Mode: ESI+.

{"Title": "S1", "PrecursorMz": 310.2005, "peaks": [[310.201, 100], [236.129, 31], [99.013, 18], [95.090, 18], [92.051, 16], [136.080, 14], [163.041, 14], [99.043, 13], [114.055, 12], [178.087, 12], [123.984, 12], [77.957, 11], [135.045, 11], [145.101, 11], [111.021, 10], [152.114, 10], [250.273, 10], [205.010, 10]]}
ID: Tentative composition C17H28NO4+. Retention time: 29.2 min. Energy setting: 15.

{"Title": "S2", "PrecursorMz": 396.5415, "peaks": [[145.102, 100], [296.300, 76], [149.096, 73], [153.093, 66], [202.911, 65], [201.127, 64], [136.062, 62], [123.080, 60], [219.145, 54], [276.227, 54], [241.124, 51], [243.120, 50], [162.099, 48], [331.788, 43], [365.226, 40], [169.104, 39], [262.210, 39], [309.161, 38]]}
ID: No confident match or formula. Retention time: 29.2 min. Energy setting: 15.

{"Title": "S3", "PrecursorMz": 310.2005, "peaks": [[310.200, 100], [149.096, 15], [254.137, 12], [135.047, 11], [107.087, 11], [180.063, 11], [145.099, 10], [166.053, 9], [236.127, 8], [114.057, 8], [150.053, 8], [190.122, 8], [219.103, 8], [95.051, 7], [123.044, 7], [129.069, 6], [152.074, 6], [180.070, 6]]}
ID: Tentative composition C17H28NO4+. Retention time: 29.2 min. Energy setting: 15.

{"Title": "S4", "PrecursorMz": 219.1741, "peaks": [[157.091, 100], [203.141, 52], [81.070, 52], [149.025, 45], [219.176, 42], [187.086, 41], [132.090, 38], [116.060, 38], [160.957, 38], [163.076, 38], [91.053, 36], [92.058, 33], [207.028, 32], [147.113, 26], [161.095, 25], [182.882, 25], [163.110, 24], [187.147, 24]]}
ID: Tentative composition C15H23O+. Some main peaks are unassigned, so the spectrum may be mixed. Retention time: 29.2 min. Energy setting: 15.

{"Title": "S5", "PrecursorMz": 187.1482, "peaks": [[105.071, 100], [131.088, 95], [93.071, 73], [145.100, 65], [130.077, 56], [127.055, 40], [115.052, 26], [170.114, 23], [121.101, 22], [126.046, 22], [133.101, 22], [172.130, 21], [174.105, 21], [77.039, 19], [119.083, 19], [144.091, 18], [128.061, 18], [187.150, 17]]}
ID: Tentative composition C14H19+. Retention time: 29.2 min. Energy setting: 15.
Peak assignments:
145.100 C11H13+
133.101 C10H13+
121.101 C9H13+
119.083 C9H11+
105.071 C8H9+
93.071 C7H9+
77.039 C6H5+

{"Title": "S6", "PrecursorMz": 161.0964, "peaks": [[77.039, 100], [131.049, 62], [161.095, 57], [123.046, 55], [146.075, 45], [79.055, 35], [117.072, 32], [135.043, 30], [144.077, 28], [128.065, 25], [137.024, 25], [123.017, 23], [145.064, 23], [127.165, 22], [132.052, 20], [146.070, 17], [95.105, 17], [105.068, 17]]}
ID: Tentative composition C11H13O+. A better scan would help confirm this. Retention time: 29.3 min. Energy setting: 15.

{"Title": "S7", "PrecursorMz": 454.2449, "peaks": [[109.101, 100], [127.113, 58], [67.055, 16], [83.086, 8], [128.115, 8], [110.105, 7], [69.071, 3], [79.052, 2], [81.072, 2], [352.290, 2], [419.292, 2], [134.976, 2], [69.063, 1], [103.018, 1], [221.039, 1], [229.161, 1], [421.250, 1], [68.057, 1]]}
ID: Candidate ion formulas, none certain: C20H40NO8S+ (score 0.26, explains 71%). By mass alone: 109.101 C8H13+, 83.086 C6H11+, 67.055 C5H7+. Retention time: 29.3 min. Energy setting: 15.

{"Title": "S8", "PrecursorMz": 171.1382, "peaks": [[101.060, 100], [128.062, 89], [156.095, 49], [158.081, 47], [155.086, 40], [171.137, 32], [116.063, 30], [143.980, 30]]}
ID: Tentative composition C10H19O2+. Some main peaks are unassigned, so the spectrum may be mixed. Retention time: 29.3 min. Energy setting: 15.

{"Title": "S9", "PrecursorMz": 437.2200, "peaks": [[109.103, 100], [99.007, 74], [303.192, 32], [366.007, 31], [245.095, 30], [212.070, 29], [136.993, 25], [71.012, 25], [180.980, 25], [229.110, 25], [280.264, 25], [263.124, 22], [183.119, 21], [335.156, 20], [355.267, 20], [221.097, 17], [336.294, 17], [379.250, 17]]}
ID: By mass alone: 71.012 C3H3O2+. Retention time: 29.3 min. Energy setting: 15.

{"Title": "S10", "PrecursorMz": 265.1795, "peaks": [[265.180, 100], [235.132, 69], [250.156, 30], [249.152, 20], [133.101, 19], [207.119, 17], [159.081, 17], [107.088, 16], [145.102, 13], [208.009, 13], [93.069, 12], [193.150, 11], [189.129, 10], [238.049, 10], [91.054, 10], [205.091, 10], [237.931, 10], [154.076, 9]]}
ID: Tentative composition C16H25O3+. Retention time: 29.3 min. Energy setting: 15.

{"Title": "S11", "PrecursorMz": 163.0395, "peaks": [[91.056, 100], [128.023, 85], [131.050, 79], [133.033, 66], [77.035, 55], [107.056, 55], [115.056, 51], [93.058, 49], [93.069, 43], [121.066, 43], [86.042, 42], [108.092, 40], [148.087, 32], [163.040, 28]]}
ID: Tentative composition C9H7O3+. A better scan would help confirm this. Some main peaks are unassigned, so the spectrum may be mixed. Retention time: 29.3 min. Energy setting: 15.

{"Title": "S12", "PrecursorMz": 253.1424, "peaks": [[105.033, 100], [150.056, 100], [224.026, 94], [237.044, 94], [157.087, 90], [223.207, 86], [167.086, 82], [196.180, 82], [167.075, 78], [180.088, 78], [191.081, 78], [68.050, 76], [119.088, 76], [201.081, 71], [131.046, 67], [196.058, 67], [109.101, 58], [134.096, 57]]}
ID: By mass alone: 109.101 C8H13+, 68.050 C4H6N+. Retention time: 29.4 min. Energy setting: 15.

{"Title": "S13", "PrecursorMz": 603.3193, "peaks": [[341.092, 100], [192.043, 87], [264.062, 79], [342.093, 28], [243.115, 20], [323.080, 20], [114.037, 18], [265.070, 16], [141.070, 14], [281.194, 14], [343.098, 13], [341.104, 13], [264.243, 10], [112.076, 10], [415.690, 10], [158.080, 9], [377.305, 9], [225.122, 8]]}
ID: Unassigned. Retention time: 29.4 min. Energy setting: 15.

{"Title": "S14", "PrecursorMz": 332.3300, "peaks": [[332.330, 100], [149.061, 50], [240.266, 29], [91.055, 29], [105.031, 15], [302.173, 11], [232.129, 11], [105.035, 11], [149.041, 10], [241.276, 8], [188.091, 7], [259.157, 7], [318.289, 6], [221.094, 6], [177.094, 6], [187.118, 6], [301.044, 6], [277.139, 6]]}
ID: Tentative composition C23H42N+. Retention time: 29.4 min. Energy setting: 15.

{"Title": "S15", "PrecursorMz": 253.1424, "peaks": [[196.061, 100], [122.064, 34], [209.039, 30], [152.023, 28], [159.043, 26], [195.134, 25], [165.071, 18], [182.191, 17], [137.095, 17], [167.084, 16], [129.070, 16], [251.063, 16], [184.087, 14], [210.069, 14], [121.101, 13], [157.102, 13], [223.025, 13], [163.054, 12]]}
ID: Precursor loses C5H8O4 to 121.101. By mass alone: 121.101 C9H13+. Retention time: 29.4 min. Energy setting: 15.

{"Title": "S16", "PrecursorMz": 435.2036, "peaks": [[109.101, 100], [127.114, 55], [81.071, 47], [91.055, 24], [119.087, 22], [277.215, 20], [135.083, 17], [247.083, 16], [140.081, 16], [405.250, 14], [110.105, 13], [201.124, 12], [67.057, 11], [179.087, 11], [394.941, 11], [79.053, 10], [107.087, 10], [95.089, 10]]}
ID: By mass alone: 81.071 C6H9+. Retention time: 29.4 min. Energy setting: 15.

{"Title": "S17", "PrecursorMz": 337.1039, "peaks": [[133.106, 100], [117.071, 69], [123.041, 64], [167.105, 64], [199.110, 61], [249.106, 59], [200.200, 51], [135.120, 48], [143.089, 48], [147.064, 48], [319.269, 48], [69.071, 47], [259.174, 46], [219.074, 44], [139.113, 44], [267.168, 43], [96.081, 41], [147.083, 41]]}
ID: By mass alone: 139.113 C9H15O+, 96.081 C6H10N+, 69.071 C5H9+. Retention time: 29.4 min. Energy setting: 15.

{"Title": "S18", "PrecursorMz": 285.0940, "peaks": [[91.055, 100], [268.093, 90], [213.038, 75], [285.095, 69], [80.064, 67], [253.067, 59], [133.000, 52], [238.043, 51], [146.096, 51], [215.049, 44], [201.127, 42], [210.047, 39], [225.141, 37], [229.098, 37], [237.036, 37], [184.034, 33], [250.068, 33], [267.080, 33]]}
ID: Candidate ion formulas, none certain: C17H17O2S+ (score 0.44, explains 58%). Precursor loses CH4O to 253.067. The spectrum may be mixed. Retention time: 29.4 min. Energy setting: 15.

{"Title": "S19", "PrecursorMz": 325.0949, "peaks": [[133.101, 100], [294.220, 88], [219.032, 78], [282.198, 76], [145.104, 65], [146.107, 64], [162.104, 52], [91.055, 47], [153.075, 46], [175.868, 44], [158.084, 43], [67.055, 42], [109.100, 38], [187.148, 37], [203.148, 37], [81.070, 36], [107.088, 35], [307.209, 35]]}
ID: By mass alone: 81.070 C6H9+, 67.055 C5H7+. Retention time: 29.4 min. Energy setting: 15.

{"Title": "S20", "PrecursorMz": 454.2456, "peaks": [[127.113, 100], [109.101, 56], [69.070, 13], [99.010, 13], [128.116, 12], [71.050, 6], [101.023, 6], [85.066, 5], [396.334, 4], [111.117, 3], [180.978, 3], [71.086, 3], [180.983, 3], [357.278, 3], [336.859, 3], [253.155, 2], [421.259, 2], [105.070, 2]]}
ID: By mass alone: 127.113 C8H15O+, 69.070 C5H9+. Retention time: 29.5 min. Energy setting: 15.

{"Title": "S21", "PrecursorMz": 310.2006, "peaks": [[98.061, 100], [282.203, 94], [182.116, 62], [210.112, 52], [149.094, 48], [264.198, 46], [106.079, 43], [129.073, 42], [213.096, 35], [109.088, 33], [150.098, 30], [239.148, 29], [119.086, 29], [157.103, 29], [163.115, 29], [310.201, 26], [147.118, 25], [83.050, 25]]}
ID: Tentative composition C17H28NO4+. Retention time: 29.5 min. Energy setting: 15.
Peak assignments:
310.201 C17H28NO4+ precursor
282.203 C16H28NO3+
264.198 C16H26NO2+
210.112 C11H16NO3+
182.116 C10H16NO2+
149.094 C10H13O+
147.118 C11H15+
119.086 C9H11+
98.061 C5H8NO+
83.050 C5H7O+

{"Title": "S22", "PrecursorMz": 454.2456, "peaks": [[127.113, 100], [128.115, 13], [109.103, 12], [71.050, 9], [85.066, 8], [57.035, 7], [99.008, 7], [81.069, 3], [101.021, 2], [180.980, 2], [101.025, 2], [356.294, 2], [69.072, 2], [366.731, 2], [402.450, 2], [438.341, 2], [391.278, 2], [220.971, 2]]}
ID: Candidate ion formulas, none certain: C20H40NO8S+ (score 0.14, explains 56%). By mass alone: 99.008 C4H3O3+, 57.035 C3H5O+. Retention time: 29.5 min. Energy setting: 15.

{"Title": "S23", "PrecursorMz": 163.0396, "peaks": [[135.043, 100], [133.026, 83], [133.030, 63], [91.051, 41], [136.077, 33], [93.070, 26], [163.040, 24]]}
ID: Tentative composition C9H7O3+. A better scan would help confirm this. Retention time: 29.5 min. Energy setting: 15.
Peak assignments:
163.040 C9H7O3+ precursor
135.043 C8H7O2+
133.026 C8H5O2+

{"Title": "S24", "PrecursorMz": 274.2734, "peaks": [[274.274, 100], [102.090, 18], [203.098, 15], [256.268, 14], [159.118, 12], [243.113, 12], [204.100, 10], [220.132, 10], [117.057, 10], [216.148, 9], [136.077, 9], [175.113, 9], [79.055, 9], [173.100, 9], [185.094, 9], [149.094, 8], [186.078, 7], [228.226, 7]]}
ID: Tentative composition C16H36NO2+. Retention time: 29.5 min. Energy setting: 15.

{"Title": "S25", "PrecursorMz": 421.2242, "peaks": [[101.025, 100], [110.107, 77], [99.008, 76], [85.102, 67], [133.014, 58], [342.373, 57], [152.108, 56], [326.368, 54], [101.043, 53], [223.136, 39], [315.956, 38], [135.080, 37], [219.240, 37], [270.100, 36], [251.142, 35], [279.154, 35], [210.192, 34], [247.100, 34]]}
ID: By mass alone: 152.108 C9H14NO+, 85.102 C6H13+. Retention time: 29.5 min. Energy setting: 15.

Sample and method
Acquired on: Waters SYNAPT G2-S
